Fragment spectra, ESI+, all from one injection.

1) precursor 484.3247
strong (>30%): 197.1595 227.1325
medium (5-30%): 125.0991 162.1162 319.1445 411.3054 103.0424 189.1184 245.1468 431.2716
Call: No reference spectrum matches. Formula: undetermined. It comes off at 5.1 min.

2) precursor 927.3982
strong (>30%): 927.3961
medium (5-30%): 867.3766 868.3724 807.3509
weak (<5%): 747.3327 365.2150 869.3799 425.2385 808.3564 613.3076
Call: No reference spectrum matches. Formula: undetermined. Precursor loses C2H4O2 to 867.3766, C6H12O6 to 747.3327. It comes off at 5.9 min.

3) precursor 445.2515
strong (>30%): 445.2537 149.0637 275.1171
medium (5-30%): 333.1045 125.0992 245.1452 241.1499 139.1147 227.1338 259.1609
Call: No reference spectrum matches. Formula: undetermined. It comes off at 5.1 min.

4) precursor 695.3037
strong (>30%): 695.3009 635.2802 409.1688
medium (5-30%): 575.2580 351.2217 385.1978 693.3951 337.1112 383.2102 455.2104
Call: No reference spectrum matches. Candidate ion formulas, none certain: C45H43O7+ (90% of fragment height). It comes off at 5.6 min.

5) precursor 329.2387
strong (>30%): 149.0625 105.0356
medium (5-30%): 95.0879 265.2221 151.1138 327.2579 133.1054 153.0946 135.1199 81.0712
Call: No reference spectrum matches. Formula: undetermined. Precursor loses CH2O2 + H2O to 265.2221. By mass alone: 95.0879 C7H11+, 81.0712 C6H9+. It comes off at 5.6 min.

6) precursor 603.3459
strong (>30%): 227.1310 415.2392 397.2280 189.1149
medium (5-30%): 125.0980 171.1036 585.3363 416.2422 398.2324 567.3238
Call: Ion formula probably C30H51O12+. It comes off at 5.8 min.
Fragment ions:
- 125.0980: C8H13O+
- 171.1036: C9H15O3+
- 189.1149: C9H17O4+
- 227.1310: C12H19O4+
- 397.2280: C21H33O7+
- 415.2392: C21H35O8+ (loss of C9H16O4)
- 567.3238: C30H47O10+ (loss of 2 H2O)
- 585.3363: C30H49O11+ (loss of H2O)

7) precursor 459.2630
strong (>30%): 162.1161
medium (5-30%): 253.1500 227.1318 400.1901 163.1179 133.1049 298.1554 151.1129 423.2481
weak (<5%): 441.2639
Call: Ion formula probably C23H39O9+. A better scan would help confirm this. Much of the strong signal is not assigned to this ion. It comes off at 5.3 min.

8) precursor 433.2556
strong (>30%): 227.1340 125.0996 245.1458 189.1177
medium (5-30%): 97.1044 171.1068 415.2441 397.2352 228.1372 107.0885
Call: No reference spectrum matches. Formula: undetermined. Precursor loses H2O to 415.2441, 2 H2O to 397.2352. It comes off at 4.9 min.

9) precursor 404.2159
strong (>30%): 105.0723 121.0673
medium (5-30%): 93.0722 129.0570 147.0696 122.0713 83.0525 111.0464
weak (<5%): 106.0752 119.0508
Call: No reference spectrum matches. Candidate ion formulas, none certain: C21H30N3O5+ (93% of fragment height). By mass alone: 111.0464 C6H7O2+, 93.0722 C7H9+. It comes off at 5.3 min.

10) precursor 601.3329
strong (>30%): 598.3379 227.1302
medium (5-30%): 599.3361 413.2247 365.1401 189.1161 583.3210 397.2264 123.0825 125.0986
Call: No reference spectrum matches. Formula: undetermined. Precursor loses H2O to 583.3210. By mass alone: 125.0986 C8H13O+. It comes off at 5.7 min.

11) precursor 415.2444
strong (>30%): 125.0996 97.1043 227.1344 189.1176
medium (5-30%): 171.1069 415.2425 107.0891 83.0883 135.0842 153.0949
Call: Ion formula probably C23H36NaO5+. Another ion of the same compound would help confirm this. Much of the strong signal is not assigned to this ion. It comes off at 4.9 min.

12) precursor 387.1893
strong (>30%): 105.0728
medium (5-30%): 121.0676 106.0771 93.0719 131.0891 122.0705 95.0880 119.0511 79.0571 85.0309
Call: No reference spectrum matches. Formula: undetermined. By mass alone: 95.0880 C7H11+, 93.0719 C7H9+, 85.0309 C4H5O2+. It comes off at 5.3 min.

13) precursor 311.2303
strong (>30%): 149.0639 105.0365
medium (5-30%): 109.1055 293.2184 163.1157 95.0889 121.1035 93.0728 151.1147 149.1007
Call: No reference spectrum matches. Formula: undetermined. By mass alone: 121.1035 C9H13+. It comes off at 4.9 min.

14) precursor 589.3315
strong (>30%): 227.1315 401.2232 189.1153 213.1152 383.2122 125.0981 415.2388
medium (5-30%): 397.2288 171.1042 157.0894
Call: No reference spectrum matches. Candidate ion formulas, none certain: C28H49N2O11+ (100% of fragment height). It comes off at 5.7 min.

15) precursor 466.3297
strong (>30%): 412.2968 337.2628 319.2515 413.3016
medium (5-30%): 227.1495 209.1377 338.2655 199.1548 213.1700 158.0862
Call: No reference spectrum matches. Formula: undetermined. Precursor loses 3 H2O to 412.2968. It comes off at 4.8 min.

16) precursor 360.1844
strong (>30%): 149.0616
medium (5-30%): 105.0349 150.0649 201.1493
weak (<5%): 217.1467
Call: Ion formula probably C20H26NO5+. Estimated probability 0.53. It comes off at 6.0 min.
Fragment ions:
- 105.0349: C7H5O+
- 149.0616: C9H9O2+
- 201.1493: C11H21O3+ (loss of C9H5NO2)
- 217.1467: C11H21O4+ (loss of C9H5NO)

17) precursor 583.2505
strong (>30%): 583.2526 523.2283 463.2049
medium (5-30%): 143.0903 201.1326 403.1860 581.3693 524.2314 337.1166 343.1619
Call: Ion formula probably C33H35N4O6+. A better scan would help confirm this. Estimated probability 0.80. It comes off at 5.1 min.
Chance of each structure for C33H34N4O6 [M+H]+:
- C=CC1=C(C)C(=O)NC1=Cc1[nH]c(Cc2[nH]c3c(c2CCC(=O)O)C(C)C2=C(C=C)C(=O)NC2=C3)c(CCC(=O)O)c1C: 0.05
- C=Cc1c(C=C2NC(=O)C(CCC(=O)O)=C2C)[nH]c(C=c2[nH]c(=CC3=NC(=O)C(CCC(=O)O)=C3C)c(C)c2C=C)c1C: 0.05
- C=CC1=C(C)C(=Cc2[nH]c(C=C3NC(=O)C(CCC(=O)O)=C3C)c(C)c2C=C)N=C1C=C1NC(=O)C(CCC(=O)O)=C1C: 0.03
- something else: 0.87
Fragment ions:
- 337.1166: C14H17N4O6+
- 523.2283: C32H31N2O5+ (loss of CH4N2O)
- 583.2526: C33H35N4O6+ precursor

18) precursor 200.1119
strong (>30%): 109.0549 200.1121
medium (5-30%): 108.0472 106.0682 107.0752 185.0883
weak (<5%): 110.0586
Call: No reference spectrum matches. Candidate ion formulas, none certain: C10H18NOS+ (76% of fragment height). Assuming C10H18NOS+: main product ions: 108.0472 C3H10NOS+, 106.0682 C4H12NS+. It comes off at 5.1 min.

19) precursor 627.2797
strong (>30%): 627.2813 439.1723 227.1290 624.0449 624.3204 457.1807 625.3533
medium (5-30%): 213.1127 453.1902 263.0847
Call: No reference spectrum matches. Formula: undetermined. It comes off at 5.7 min.

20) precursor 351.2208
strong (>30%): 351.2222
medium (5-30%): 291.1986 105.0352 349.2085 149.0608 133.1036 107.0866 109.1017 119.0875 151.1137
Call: Ion formula probably C20H31O5+. A better scan would help confirm this. Estimated probability 0.89. It comes off at 5.6 min.
Fragment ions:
- 105.0352: C7H5O+
- 107.0866: C8H11+
- 109.1017: C8H13+
- 119.0875: C9H11+
- 133.1036: C10H13+
- 149.0608: C9H9O2+
- 151.1137: C10H15O+
- 291.1986: C18H27O3+ (loss of C2H4O2)
- 351.2222: C20H31O5+ precursor

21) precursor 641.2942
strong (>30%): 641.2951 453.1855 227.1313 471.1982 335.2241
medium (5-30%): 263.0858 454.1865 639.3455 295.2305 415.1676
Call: Ion formula probably C30H50KO12+. Another ion of the same compound would help confirm this. Estimated probability 0.69. It comes off at 5.8 min.
Fragment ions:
- 227.1313: C12H19O4+
- 295.2305: C18H31O3+
- 335.2241: C20H31O4+
- 415.1676: C19H27O10+
- 471.1982: C21H36KO9+ (loss of C9H14O3)
- 641.2951: C30H50KO12+ precursor

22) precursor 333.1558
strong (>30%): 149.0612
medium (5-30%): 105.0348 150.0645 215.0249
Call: Tentatively Diethylene glycol dibenzoate, O=C(OCCOCCOC(=O)c1ccccc1)c1ccccc1 (C18H18O5, [M+NH4]+). What was isolated is the M+1 isotope of that ion. Estimated probability 0.55. It comes off at 6.0 min.

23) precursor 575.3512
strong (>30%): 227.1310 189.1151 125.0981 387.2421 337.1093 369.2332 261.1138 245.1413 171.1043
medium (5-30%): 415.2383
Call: Ion formula probably C29H51O11+. It comes off at 5.8 min.
Fragment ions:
- 125.0981: C8H13O+
- 171.1043: C9H15O3+
- 189.1151: C9H17O4+
- 227.1310: C12H19O4+
- 245.1413: C12H21O5+
- 261.1138: C15H17O4+
- 369.2332: C20H33O6+
- 387.2421: C20H35O7+ (loss of C9H16O4)
- 415.2383: C21H35O8+ (loss of C8H16O3)

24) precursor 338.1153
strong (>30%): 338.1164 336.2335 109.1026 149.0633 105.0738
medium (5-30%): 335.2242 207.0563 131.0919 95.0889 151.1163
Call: Ion formula probably C16H15F2N5Na+. A better scan would help confirm this. It comes off at 5.4 min.

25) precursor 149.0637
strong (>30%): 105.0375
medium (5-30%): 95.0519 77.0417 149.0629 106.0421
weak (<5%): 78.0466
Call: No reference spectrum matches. Candidate ion formulas, none certain: C6H13O2S+ (63% of fragment height). It comes off at 5.1 min.

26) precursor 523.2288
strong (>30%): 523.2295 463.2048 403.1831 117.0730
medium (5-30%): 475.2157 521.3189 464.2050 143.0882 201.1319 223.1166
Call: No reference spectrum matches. Formula: undetermined. It comes off at 5.0 min.

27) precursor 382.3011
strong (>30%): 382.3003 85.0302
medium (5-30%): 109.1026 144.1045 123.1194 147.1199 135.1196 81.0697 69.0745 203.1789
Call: Ion formula probably C22H40NO4+. Estimated probability 0.80. It comes off at 5.7 min.
Fragment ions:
- 81.0697: C6H9+
- 85.0302: C4H5O2+
- 109.1026: C8H13+
- 123.1194: C9H15+
- 135.1196: C10H15+
- 144.1045: C7H14NO2+
- 203.1789: C15H23+ (loss of C7H17NO4)
- 382.3003: C22H40NO4+ precursor

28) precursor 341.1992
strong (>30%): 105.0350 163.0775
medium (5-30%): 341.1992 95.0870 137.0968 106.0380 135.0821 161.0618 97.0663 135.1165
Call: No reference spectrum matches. Candidate ion formulas, none certain: C19H25N4O2+ (88% of fragment height). By mass alone: 95.0870 C7H11+. It comes off at 5.9 min.

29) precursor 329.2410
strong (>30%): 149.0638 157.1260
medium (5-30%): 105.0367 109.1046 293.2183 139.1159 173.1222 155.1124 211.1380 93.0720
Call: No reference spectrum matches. Formula: undetermined. By mass alone: 93.0720 C7H9+. It comes off at 5.0 min.

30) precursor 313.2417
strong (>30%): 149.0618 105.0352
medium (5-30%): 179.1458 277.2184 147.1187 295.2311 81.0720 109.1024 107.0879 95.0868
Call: Ion C18H33O4+, likely [M+H]+ of C18H32O4; structure open. Estimated probability 0.72. It comes off at 5.9 min.
Fragment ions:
- 81.0720: C6H9+
- 95.0868: C7H11+
- 105.0352: C7H5O+
- 107.0879: C8H11+
- 109.1024: C8H13+
- 147.1187: C11H15+ (loss of C7H18O4)
- 149.0618: C9H9O2+ (loss of C9H24O2)
- 179.1458: C12H19O+ (loss of C6H14O3)
- 277.2184: C18H29O2+ (loss of 2 H2O)
- 295.2311: C18H31O3+ (loss of H2O)

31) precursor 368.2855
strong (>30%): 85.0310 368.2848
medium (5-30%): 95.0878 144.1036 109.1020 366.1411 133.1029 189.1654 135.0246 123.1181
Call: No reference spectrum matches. Formula: undetermined. By mass alone: 95.0878 C7H11+. It comes off at 5.7 min.

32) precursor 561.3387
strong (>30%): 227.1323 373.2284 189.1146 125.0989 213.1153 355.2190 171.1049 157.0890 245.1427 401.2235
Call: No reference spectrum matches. Formula: undetermined. It comes off at 5.5 min.

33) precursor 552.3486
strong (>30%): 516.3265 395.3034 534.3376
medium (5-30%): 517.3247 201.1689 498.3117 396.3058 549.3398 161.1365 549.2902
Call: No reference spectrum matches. Formula: undetermined. Precursor loses H2O to 534.3376, 2 H2O to 516.3265. It comes off at 5.2 min.

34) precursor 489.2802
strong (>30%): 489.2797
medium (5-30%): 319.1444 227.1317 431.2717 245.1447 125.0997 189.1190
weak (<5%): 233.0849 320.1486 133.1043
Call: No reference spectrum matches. Formula: undetermined. It comes off at 5.1 min.

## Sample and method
Sample origin: Homo sapiens
MS platform: maXis
Preparation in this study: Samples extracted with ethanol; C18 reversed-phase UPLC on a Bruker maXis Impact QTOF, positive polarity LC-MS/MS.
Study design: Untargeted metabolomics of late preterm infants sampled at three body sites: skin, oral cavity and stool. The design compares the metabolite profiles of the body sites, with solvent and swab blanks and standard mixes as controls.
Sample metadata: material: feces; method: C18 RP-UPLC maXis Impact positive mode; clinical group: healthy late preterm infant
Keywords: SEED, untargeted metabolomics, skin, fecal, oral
